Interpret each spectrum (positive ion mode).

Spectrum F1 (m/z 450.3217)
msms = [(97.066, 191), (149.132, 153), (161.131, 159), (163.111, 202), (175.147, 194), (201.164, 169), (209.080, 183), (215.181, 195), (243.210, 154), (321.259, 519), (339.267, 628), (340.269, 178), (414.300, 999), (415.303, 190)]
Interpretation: Likely glycodeoxycholic acid, CC(CCC(=O)NCC(=O)O)C1CCC2C3CCC4CC(O)CCC4(C)C3CC(O)C12C or a close isomer (C26H43NO5, [M+H]+). It comes off at 350 s.

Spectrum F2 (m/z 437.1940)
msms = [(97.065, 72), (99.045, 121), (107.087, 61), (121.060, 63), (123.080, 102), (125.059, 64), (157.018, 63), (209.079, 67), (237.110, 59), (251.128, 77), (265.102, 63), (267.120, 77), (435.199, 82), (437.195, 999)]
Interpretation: Best ion formula, uncertain: C24H30NaO6+. This scan alone may not settle the call. (p = 0.73). It comes off at 378 s.
Fragment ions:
- 97.065 C6H9O+
- 99.045 C5H7O2+
- 125.059 C7H9O2+
- 251.128 C14H19O4+ (C10H11NaO2 lost)
- 265.102 C21H13+ (C3H17NaO6 lost)
- 267.120 C12H20NaO5+ (C12H10O lost)
- 437.195 C24H30NaO6+ precursor

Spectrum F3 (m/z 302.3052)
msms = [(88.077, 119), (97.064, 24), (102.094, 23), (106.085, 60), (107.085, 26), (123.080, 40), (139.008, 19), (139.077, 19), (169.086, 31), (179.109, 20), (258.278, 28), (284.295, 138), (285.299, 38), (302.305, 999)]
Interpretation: The ion is C18H40NO2+. It comes off at 389 s.

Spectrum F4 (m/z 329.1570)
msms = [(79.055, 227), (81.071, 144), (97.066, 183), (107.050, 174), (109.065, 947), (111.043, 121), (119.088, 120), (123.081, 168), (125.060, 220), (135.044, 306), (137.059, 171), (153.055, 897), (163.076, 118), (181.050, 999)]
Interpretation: Best ion formula, uncertain: C14H26NaO7+. This spectrum alone may not be enough to confirm it. (p = 0.54). It comes off at 394 s.
Fragment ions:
- 79.055 C6H7+
- 81.071 C6H9+
- 107.050 C7H7O+
- 109.065 C7H9O+
- 125.060 C7H9O2+
- 135.044 C8H7O2+ (C6H19NaO5 lost)
- 153.055 C8H9O3+ (C6H17NaO4 lost)
- 163.076 C10H11O2+ (C4H15NaO5 lost)

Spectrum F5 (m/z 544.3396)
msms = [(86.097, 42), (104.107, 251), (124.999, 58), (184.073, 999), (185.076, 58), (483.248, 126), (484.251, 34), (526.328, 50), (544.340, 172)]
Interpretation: Likely the lipid LPC 20:4 (C28H50NO7P, [M+H]+). (p = 0.89). It comes off at 408 s.
Fragment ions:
- 86.097 C5H12N+
- 104.107 C5H14NO+
- 124.999 C2H6O4P+
- 184.073 C5H15NO4P+
- 526.328 C28H49NO6P+ (H2O lost)
- 544.340 C28H51NO7P+ precursor

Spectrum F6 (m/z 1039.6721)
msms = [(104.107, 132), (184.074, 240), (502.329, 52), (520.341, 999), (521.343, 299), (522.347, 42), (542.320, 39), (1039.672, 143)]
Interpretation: Best ion formula, uncertain: C52H101N2O14P2+. Some main peaks are unassigned, so the spectrum may be mixed. It comes off at 409 s.

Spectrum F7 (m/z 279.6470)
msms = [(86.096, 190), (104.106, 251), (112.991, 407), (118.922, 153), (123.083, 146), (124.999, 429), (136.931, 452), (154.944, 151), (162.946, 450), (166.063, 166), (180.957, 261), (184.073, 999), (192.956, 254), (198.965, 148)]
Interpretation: Unassigned. It comes off at 409 s.

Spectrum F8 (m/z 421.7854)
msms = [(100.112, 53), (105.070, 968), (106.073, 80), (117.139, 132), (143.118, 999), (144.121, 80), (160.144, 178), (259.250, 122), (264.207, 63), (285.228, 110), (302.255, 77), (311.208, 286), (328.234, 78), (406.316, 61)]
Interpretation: Fragments with one fitting formula: 160.144 C7H18N3O+, 143.118 C7H15N2O+, 117.139 C6H17N2+, 105.070 C8H9+, 100.112 C6H14N+. It comes off at 417 s.

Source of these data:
Study organism: Homo sapiens
Instrument: maXis
Extract: ethanol
Method: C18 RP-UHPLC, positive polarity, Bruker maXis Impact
Project: CIAO C18-LC-MS/MS Positive Polarity
Keywords: fecal, plasma, food
Accession: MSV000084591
